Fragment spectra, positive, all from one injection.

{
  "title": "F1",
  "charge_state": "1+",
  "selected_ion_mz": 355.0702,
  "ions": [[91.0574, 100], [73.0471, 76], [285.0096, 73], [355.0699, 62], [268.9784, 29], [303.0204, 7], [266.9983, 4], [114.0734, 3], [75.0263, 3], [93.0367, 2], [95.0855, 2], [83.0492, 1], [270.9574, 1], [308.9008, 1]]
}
Reads as siloxane background ion. Retention 716 s.

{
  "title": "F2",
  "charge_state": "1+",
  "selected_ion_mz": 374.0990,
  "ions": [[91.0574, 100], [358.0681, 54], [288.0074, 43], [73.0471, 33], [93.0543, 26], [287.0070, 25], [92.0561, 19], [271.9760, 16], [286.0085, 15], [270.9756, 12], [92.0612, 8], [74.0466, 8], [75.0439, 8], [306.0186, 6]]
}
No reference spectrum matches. No confident formula. Fragments with one fitting formula: 93.0543 C3H9O3+, 75.0439 C3H7O2+. Retention 717 s.

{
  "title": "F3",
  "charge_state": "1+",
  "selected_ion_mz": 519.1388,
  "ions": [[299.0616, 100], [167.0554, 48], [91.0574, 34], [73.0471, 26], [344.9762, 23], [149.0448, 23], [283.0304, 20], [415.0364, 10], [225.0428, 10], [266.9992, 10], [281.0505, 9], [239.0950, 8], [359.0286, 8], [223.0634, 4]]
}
Reads as siloxane background ion. Retention 716 s.

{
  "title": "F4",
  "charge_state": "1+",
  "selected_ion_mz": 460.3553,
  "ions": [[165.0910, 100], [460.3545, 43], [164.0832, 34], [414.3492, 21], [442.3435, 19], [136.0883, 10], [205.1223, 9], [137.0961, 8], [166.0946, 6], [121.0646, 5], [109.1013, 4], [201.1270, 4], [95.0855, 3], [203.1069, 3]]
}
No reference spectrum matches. Ranked ion formulas (unconfirmed): C25H51NO4P+ 0.83; C27H46N3O3+ 0.13. If right, neutral C25H50NO4P, [M+H]+. If C25H51NO4P+: main product ions: 442.3435 C25H49NO3P+, 137.0961 C9H13O+, 121.0646 C8H9O+, 109.1013 C8H13+. Mass differences fit H2O to 442.3435, CH2O2 to 414.3492. Retention 731 s.

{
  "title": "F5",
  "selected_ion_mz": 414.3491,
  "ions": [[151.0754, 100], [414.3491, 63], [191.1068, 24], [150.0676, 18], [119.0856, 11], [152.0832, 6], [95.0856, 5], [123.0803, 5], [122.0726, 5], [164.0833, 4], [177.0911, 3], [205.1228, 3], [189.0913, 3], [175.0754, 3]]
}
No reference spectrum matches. No confident formula. Fragments with one fitting formula: 151.0754 C9H11O2+, 123.0803 C8H11O+, 119.0856 C9H11+, 95.0856 C7H11+. Retention 739 s.

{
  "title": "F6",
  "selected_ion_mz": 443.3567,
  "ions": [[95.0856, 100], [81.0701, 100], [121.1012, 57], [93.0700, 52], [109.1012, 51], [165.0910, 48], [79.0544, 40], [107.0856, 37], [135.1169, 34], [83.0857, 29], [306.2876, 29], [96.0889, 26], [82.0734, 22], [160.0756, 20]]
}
Composition C25H48NO5+; not identified further. The selected precursor is its M+1 isotope peak. Retention 705 s.

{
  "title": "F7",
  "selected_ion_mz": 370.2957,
  "ions": [[311.2582, 100, "C19H35O3+ loss of C2H5NO"], [91.0575, 89], [285.0098, 55], [73.0471, 41], [83.0494, 33, "C5H7O+"], [355.0702, 31], [293.2477, 27, "C19H33O2+ loss of C2H7NO2"], [268.9785, 24], [353.2690, 23, "C21H37O4+ loss of NH3"], [111.0441, 17, "C6H7O2+"], [95.0856, 16, "C7H11+"], [121.1012, 15], [81.0701, 13, "C6H9+"], [93.0700, 12, "C7H9+"]]
}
C21H40NO4+; most likely C21H36O4 as [M+NH4]+. No structure assigned. Retention 714 s.

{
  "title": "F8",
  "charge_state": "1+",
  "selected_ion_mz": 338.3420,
  "ions": [[338.3415, 100, "C22H44NO+ (precursor)"], [83.0857, 81, "C6H11+"], [97.1012, 64, "C7H13+"], [95.0855, 47, "C7H11+"], [81.0700, 44, "C6H9+"], [321.3156, 42, "C22H41O+ loss of NH3"], [109.1013, 34, "C8H13+"], [303.3048, 32, "C22H39+ loss of H2O + NH3"], [71.0858, 32, "C5H11+"], [135.1168, 31], [121.1012, 28], [111.1168, 27, "C8H15+"], [93.0700, 25, "C7H9+"], [149.1324, 24, "C11H17+"]]
}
C22H44NO+; most likely C22H43NO as [M+H]+. No structure assigned. Retention 741 s.

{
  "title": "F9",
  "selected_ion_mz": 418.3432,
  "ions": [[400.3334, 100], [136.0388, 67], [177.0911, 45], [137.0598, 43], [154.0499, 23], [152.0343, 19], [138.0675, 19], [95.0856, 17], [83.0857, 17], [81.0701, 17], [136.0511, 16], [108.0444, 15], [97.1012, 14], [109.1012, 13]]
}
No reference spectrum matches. No confident formula. Mass differences fit H2O to 400.3334. Fragments with one fitting formula: 154.0499 C7H8NO3+, 137.0598 C8H9O2+, 109.1012 C8H13+, 108.0444 C6H6NO+, 97.1012 C7H13+, 95.0856 C7H11+, 83.0857 C6H11+, 81.0701 C6H9+. Retention 701 s.

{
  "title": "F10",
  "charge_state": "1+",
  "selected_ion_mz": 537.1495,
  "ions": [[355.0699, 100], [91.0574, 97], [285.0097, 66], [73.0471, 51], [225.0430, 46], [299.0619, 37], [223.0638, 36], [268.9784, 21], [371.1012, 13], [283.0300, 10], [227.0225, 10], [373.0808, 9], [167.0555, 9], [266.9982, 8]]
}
Reads as siloxane background ion. Retention 716 s.

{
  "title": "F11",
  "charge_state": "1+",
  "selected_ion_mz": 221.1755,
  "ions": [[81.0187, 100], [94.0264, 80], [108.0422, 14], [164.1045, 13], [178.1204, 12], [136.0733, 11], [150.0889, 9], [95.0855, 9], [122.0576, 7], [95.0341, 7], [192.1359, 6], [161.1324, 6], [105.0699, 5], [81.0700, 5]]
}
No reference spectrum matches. Ranked ion formulas (unconfirmed): C11H25O4+ 0.40. Fragments with one fitting formula: 161.1324 C12H17+. Retention 729 s.

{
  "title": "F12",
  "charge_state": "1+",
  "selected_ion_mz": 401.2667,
  "ions": [[401.2663, 100, "C23H38NaO4+ (precursor)"], [149.0962, 62, "C10H13O+"], [383.3307, 10], [95.0857, 5, "C7H11+"], [121.1011, 4], [93.0699, 3, "C7H9+"], [81.0700, 3, "C6H9+"], [365.3224, 2], [157.1012, 2], [133.1012, 2], [105.0698, 2], [137.0597, 2], [119.0857, 2], [135.1169, 2]]
}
C23H38NaO4+; most likely C23H38O4 as [M+Na]+. No structure assigned. This ion alone may not settle the call. Retention 730 s.

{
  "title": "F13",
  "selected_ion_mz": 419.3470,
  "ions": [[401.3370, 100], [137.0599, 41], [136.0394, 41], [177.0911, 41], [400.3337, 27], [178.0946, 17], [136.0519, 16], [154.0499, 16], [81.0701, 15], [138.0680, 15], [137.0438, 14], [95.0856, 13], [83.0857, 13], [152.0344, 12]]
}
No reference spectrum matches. No confident formula. Mass differences fit H2O to 401.3370. Fragments with one fitting formula: 154.0499 C7H8NO3+, 137.0599 C8H9O2+, 95.0856 C7H11+, 83.0857 C6H11+, 81.0701 C6H9+. Retention 701 s.

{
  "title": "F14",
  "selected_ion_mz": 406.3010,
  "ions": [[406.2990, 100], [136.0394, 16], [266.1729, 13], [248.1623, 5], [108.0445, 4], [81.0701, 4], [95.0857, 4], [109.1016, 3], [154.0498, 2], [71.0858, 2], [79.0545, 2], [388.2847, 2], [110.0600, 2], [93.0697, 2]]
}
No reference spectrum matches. No confident formula. Fragments with one fitting formula: 154.0498 C7H8NO3+, 110.0600 C6H8NO+, 109.1016 C8H13+, 108.0445 C6H6NO+, 95.0857 C7H11+, 93.0697 C7H9+, 81.0701 C6H9+, 79.0545 C6H7+, 71.0858 C5H11+. Retention 711 s.

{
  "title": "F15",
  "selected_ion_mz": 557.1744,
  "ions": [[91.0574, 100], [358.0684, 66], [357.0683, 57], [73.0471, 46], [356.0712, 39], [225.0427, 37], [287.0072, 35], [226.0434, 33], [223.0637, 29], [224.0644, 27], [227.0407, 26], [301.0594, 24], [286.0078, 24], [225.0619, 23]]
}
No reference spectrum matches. No confident formula. Retention 717 s.

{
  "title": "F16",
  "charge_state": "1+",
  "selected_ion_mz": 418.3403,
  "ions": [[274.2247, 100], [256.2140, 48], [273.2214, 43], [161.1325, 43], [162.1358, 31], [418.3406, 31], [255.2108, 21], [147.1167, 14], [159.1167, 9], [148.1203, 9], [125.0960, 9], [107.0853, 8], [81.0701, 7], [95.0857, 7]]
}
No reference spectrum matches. No confident formula. Fragments with one fitting formula: 161.1325 C12H17+, 159.1167 C12H15+, 147.1167 C11H15+, 125.0960 C8H13O+, 107.0853 C8H11+, 95.0857 C7H11+, 81.0701 C6H9+. Retention 743 s.

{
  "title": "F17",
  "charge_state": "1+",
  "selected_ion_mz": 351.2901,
  "ions": [[351.2896, 100, "C22H39O3+ (precursor)"], [333.2789, 15, "C22H37O2+ loss of H2O"], [107.0856, 14, "C8H11+"], [95.0856, 11, "C7H11+"], [81.0700, 9, "C6H9+"], [121.1013, 8], [93.0700, 6, "C7H9+"], [109.1012, 6, "C8H13+"], [83.0856, 5, "C6H11+"], [167.1431, 4, "C11H19O+"], [119.0855, 4, "C9H11+"], [111.0805, 3, "C7H11O+"], [179.1431, 3, "C12H19O+"], [123.0804, 3, "C8H11O+"]]
}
[M+H]+ of C22H38O3; a weak lead is 3,4-Dimethyl-5-pentyl-2-furanundecanoic acid, CCCCCc1oc(CCCCCCCCCCC(=O)O)c(C)c1C or something close to it. Retention 731 s.
Chance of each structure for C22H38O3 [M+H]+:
  41% 3,4-Dimethyl-5-pentyl-2-furanundecanoic acid, CCCCCc1oc(CCCCCCCCCCC(=O)O)c(C)c1C
  59% none of these

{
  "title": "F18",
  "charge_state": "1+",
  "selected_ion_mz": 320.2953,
  "ions": [[320.2950, 100, "C21H38NO+ (precursor)"], [112.0757, 23, "C6H10NO+"], [86.0965, 16, "C5H12N+"], [81.0700, 8, "C6H9+"], [95.0856, 5, "C7H11+"], [109.1012, 4, "C8H13+"], [83.0855, 4, "C6H11+"], [138.0909, 4, "C8H12NO+"], [184.8886, 3], [113.0595, 3], [91.0541, 2, "C7H7+"], [84.0812, 2, "C5H10N+"], [217.8248, 2], [233.7399, 2]]
}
A weak lead: FA 16:2 amide of piperidine, C21H37NO, [M+H]+. Retention 732 s.

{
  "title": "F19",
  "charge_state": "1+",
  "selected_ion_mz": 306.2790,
  "ions": [[306.2792, 100, "C20H36NO+ (precursor)"], [81.0336, 11, "C5H5O+"], [98.0601, 11, "C5H8NO+"], [72.0811, 5, "C4H10N+"], [95.0856, 4, "C7H11+"], [81.0701, 3, "C6H9+"], [95.0489, 2, "C6H7O+"], [124.0757, 2, "C7H10NO+"], [79.0543, 2, "C6H7+"], [93.0698, 2, "C7H9+"], [70.0654, 2, "C4H8N+"], [97.1013, 2, "C7H13+"], [109.1009, 2, "C8H13+"], [83.0856, 2, "C6H11+"]]
}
A weak lead: FA 16:2 amide of pyrrolidine, C20H35NO, [M+H]+. Retention 723 s.

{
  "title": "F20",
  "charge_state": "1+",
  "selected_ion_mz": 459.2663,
  "ions": [[403.2032, 100, "C23H32O4P+ loss of C4H8"], [291.0782, 70, "C15H16O4P+"], [347.1407, 40, "C19H24O4P+"], [165.0910, 28], [459.2657, 12, "C27H40O4P+ (precursor)"], [263.0469, 7, "C13H12O4P+"], [81.0701, 5, "C6H9+"], [131.0493, 5, "C9H7O+"], [95.0855, 5, "C7H11+"], [197.0356, 5, "C9H10O3P+"], [109.1013, 3], [175.0151, 3], [205.1223, 3], [191.1070, 3]]
}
Best ion formula, uncertain: C27H40O4P+. Retention 746 s.

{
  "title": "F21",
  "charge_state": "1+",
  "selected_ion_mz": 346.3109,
  "ions": [[346.3105, 100, "C23H40NO+ (precursor)"], [112.0757, 40, "C6H10NO+"], [86.0965, 36, "C5H12N+"], [84.0809, 11, "C5H10N+"], [95.0857, 9, "C7H11+"], [138.0913, 8, "C8H12NO+"], [81.0700, 8, "C6H9+"], [93.0699, 5, "C7H9+"], [109.1012, 4, "C8H13+"], [83.0855, 3, "C6H11+"], [79.0544, 3, "C6H7+"], [107.0854, 3, "C8H11+"], [166.1227, 2, "C10H16NO+"], [121.1014, 2]]
}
C23H40NO+; most likely C23H39NO as [M+H]+. No structure assigned. Retention 745 s.

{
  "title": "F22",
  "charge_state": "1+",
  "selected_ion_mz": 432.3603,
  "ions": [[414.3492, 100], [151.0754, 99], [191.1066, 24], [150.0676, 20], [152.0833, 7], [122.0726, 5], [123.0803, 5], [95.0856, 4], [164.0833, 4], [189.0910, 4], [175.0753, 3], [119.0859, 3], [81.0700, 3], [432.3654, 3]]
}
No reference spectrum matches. Ranked ion formulas (unconfirmed): C26H46N3O2+ 0.55. If right, neutral C26H45N3O2, [M+H]+. If C26H46N3O2+: peaks explained: 414.3492 C26H44N3O+, 191.1066 C12H15O2+, 151.0754 C9H11O2+, 123.0803 C8H11O+, 95.0856 C7H11+. Mass differences fit H2O to 414.3492. Retention 739 s.

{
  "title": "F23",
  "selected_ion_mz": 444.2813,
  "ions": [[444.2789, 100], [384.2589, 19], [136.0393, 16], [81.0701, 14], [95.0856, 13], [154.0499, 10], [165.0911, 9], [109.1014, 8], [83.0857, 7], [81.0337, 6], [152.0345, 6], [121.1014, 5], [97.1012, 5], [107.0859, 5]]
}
Best ion formula, uncertain: C25H40NaO5+. The selected precursor is its M+1 isotope peak. Retention 709 s.

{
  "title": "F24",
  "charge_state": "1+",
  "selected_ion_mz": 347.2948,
  "ions": [[81.0701, 100, "C6H9+"], [95.0856, 89, "C7H11+"], [93.0700, 55, "C7H9+"], [121.1012, 50], [109.1013, 40, "C8H13+"], [79.0545, 39, "C6H7+"], [107.0856, 38, "C8H11+"], [135.1168, 35], [91.0543, 27, "C7H7+"], [287.2734, 27, "C21H35+ loss of C2H4O2"], [133.1012, 24, "C10H13+"], [105.0700, 22, "C8H9+"], [119.0855, 19, "C9H11+"], [147.1168, 18, "C11H15+"]]
}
A weak lead: FA 23:4, C23H38O2, [M+H]+. Retention 709 s.

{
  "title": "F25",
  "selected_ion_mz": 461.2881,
  "ions": [[165.0911, 100, "C10H13O2+"], [461.2885, 63, "C25H42NaO6+ (precursor)"], [164.0835, 16, "C10H12O2+•"], [401.2665, 16, "C23H38NaO4+ loss of C2H4O2"], [166.0944, 15], [443.3474, 9], [415.3531, 8], [81.0701, 7, "C6H9+"], [137.0964, 7, "C9H13O+"], [95.0855, 7, "C7H11+"], [109.1013, 6, "C8H13+"], [414.3483, 6], [136.0884, 5], [205.1222, 5, "C13H17O2+"]]
}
C25H42NaO6+; most likely C25H42O6 as [M+Na]+. No structure assigned. A better scan would help confirm this. Retention 736 s.

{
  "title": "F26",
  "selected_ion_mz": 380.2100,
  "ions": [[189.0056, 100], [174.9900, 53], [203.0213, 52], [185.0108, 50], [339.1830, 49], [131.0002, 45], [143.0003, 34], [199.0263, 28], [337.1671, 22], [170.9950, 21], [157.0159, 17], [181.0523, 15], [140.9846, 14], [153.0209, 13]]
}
Reads as metal adduct ion. Retention 702 s.

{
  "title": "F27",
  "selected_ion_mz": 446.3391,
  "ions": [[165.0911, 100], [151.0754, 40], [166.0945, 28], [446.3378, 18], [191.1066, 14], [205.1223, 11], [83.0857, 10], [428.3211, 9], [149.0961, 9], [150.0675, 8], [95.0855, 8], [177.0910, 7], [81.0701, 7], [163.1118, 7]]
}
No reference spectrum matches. Ranked ion formulas (unconfirmed): C26H44N3O3+ 0.29; C24H49NO4P+ 0.20. Fragments with one fitting formula: 163.1118 C11H15O+, 151.0754 C9H11O2+, 149.0961 C10H13O+, 95.0855 C7H11+, 83.0857 C6H11+, 81.0701 C6H9+. Retention 707 s.

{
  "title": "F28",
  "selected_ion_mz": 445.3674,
  "ions": [[165.0911, 100, "C10H13O2+"], [91.0575, 53], [359.0284, 37], [167.0555, 25], [73.0471, 17], [83.0856, 14, "C6H11+"], [149.0960, 11, "C10H13O+"], [225.0432, 11], [205.1223, 10, "C13H17O2+"], [81.0700, 10, "C6H9+"], [191.1066, 10, "C12H15O2+"], [149.0447, 9], [177.0907, 9, "C11H13O2+"], [95.0855, 8, "C7H11+"]]
}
Best ion formula, uncertain: C29H49O3+. Likely class: Prenol lipids. Retention 718 s.
Chance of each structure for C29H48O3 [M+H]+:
  8% Cc1c(C)c2c(c(C)c1O)CC(=O)C(C)(CCCC(C)CCCC(C)CCCC(C)C)O2
  4% Cc1c(C)c2c(c(C)c1O)CCC(C)(CCCC(C)CCCC(C)CCCC(C)C=O)O2 (in silico)
  4% Cc1c(C)c2c(c(C)c1O)CCC(C)(CCCC(C)CCCC(C)CCCC1(C)CO1)O2 (in silico)
  84% none of these

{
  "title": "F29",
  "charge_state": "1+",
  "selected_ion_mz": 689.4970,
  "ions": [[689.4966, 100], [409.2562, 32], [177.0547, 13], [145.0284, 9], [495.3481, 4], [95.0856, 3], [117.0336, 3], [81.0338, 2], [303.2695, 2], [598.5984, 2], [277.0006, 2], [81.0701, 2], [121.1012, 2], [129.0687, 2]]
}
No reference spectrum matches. No confident formula. Fragments with one fitting formula: 95.0856 C7H11+, 81.0701 C6H9+, 81.0338 C5H5O+. Retention 734 s.

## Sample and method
Organisms in the study include: Homo sapiens, Solanum lycopersicum
Acquired on: Q Exactive
Run details: group: mixture percent fecal 1_fecal 2_tomato_serum: 50_50_0_0; extract: 70/30 methanol/water, SPE; material: mixture of extracts; method: C18-polar chromatography, positive mode, Q Exactive
Dataset: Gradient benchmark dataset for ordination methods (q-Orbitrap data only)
